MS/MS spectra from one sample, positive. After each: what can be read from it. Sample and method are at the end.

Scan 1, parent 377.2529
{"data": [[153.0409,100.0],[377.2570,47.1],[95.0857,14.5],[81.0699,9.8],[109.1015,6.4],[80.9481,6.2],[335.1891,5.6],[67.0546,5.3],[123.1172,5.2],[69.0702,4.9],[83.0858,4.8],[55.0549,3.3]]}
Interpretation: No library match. No confident formula. Small ions: 123.1172 C9H15+, 109.1015 C8H13+, 95.0857 C7H11+, 81.0699 C6H9+, 67.0546 C5H7+. tR 260 s.

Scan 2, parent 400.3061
{"data": [[74.0967,100.0,"C4H12N+"],[129.0549,40.9,"C6H9O3+"],[95.0857,28.4,"C7H11+"],[101.0599,26.6,"C5H9O2+"],[111.0444,26.3,"C6H7O2+"],[137.0600,25.5,"C8H9O2+"],[105.0701,23.7,"C8H9+"],[81.0701,22.9,"C6H9+"],[99.0442,21.7,"C5H7O2+"],[93.0700,20.5,"C7H9+"],[71.0861,19.1,"C5H11+"],[131.0858,19.0,"C10H11+"],[67.0547,18.5,"C5H7+"],[107.0858,18.4,"C8H11+"],[79.0546,17.6,"C6H7+"],[121.0647,11.2,"C8H9O+"],[91.0544,10.9,"C7H7+"],[109.1014,10.8,"C8H13+"]]}
Interpretation: Tentative composition C22H42NO5+. Confidence 0.86. tR 197 s.

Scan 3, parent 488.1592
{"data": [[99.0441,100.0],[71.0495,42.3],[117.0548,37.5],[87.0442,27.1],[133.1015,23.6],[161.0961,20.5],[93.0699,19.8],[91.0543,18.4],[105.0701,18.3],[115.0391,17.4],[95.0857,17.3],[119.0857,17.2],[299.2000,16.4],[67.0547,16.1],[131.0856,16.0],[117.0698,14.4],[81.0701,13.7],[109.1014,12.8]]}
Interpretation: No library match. Ranked ion formulas (unconfirmed): C21H30NO10S+, score 0.27; C17H30NO15+, score 0.26. Small ions: 133.1015 C10H13+, 131.0856 C10H11+, 119.0857 C9H11+, 117.0698 C9H9+, 117.0548 C5H9O3+, 115.0391 C5H7O3+, 109.1014 C8H13+, 105.0701 C8H9+, 95.0857 C7H11+, 93.0699 C7H9+, 91.0543 C7H7+, 87.0442 C4H7O2+, 81.0701 C6H9+, 67.0547 C5H7+. Commonly read as 91.0543 (benzyl or tropylium), though other structures fit. tR 224 s.

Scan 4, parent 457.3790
{"data": [[457.3793,100.0,"precursor"],[95.0855,30.3,"C7H11+"],[81.0701,24.7,"C6H9+"],[180.1746,21.3,"C12H22N+"],[107.0855,15.5,"C8H11+"],[93.0701,10.4,"C7H9+"],[79.0544,9.1,"C6H7+"],[121.1011,5.7,"C9H13+"],[105.0701,4.8,"C8H9+"],[133.1012,4.5,"C10H13+"],[411.3752,4.4,"C28H47N2+ (loss of CH2O2)"],[163.1474,4.3,"C12H19+"],[98.0606,3.5,"C5H8NO+"],[112.1121,3.4,"C7H14N+"],[96.0806,3.3,"C6H10N+"],[84.0811,3.2,"C5H10N+"],[119.0855,3.2,"C9H11+"],[102.0915,3.1,"C5H12NO+"]]}
Interpretation: Likely formula C29H48N2O2 ([M+H]+, ion C29H49N2O2+). Confidence 0.77. tR 216 s.

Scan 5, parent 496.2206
{"data": [[496.2192,100.0,"precursor"],[115.0869,13.4,"C5H11N2O+"],[69.0340,13.0,"C4H5O+"],[105.0703,12.6,"C8H9+"],[107.0859,10.5,"C8H11+"],[89.0600,9.5],[79.0545,9.4,"C6H7+"],[93.0700,8.7,"C7H9+"],[185.1337,8.1,"C14H17+"],[111.0441,7.9,"C6H7O2+"],[109.1019,7.4,"C8H13+"],[163.8248,7.4],[123.0370,7.4],[69.0703,7.2,"C5H9+"],[70.0655,7.1,"C4H8N+"],[370.3625,7.0],[95.0491,6.5,"C6H7O+"],[79.9594,6.0]]}
Interpretation: Tentative composition C28H31N3NaO4+. This ion alone may not settle the call. Confidence 0.85. tR 217 s.

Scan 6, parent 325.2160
{"data": [[251.0705,100.0],[223.0755,82.6],[307.2284,41.6],[195.0805,36.9,"C14H11O+ (loss of C8H18O)"],[93.0700,32.0,"C7H9+"],[95.0856,31.2,"C7H11+"],[167.0861,30.4,"C13H11+ (loss of C9H18O2)"],[81.0701,29.3,"C6H9+"],[121.1014,20.5,"C9H13+"],[279.2313,20.2],[95.0491,20.2,"C6H7O+"],[233.0601,20.1],[109.1013,18.5,"C8H13+"],[119.0858,17.3,"C9H11+"],[105.0697,16.2,"C8H9+"],[107.0856,15.6,"C8H11+"],[69.0703,15.5,"C5H9+"],[125.0599,15.5,"C7H9O2+"]]}
Interpretation: Composition C22H29O2+; not identified further. This scan alone may not settle the call. Confidence 0.97. tR 260 s.

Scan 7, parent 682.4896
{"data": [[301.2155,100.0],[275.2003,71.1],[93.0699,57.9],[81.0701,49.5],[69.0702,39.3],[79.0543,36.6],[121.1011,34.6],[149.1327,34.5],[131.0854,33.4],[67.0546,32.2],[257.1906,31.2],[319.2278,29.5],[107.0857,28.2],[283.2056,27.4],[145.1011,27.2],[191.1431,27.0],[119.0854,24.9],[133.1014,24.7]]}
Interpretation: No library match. Ranked ion formulas (unconfirmed): C38H68NO9+, score 0.38. Small ions: 149.1327 C11H17+, 145.1011 C11H13+, 133.1014 C10H13+, 131.0854 C10H11+, 121.1011 C9H13+, 119.0854 C9H11+, 107.0857 C8H11+, 93.0699 C7H9+, 81.0701 C6H9+, 79.0543 C6H7+, 69.0702 C5H9+, 67.0546 C5H7+. tR 259 s.

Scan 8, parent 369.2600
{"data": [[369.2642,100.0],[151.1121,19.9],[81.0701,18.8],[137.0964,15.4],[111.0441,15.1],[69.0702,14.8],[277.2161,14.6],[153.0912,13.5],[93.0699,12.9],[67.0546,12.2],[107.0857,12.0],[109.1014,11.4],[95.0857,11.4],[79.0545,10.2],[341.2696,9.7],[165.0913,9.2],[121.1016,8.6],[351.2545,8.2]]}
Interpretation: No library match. No confident formula. Small ions: 121.1016 C9H13+, 109.1014 C8H13+, 107.0857 C8H11+, 95.0857 C7H11+, 93.0699 C7H9+, 81.0701 C6H9+, 79.0545 C6H7+, 69.0702 C5H9+, 67.0546 C5H7+. tR 215 s.

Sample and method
Source given for the study: environmental samples
Instrument: Q Exactive
Preparation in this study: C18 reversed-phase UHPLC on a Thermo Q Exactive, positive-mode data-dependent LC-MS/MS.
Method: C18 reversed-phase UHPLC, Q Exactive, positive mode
Study: EMP 500 Metabolomics
Tags: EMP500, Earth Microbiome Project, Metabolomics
